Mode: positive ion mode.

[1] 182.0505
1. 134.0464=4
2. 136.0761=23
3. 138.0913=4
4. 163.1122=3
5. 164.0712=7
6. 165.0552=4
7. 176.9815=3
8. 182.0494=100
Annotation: Mass differences fit CH4S to 134.0464. Small ions: 136.0761 C8H10NO+, 134.0464 C5H4N5+. Formula: undetermined. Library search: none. It comes off at 0.7 min.

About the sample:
Sample origin: Mus musculus
MS platform: Q Exactive
Strain: C57BL/6N
Time: day 62
Material: feces
Latitude and longitude as deposited: 40.10 N, 107.25 W
Social defeat: SD
Treatment: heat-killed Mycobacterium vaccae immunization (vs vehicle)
Setting: chronic disruption of rhythms
Method: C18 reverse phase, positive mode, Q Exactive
Project: ONR Primary - Stool
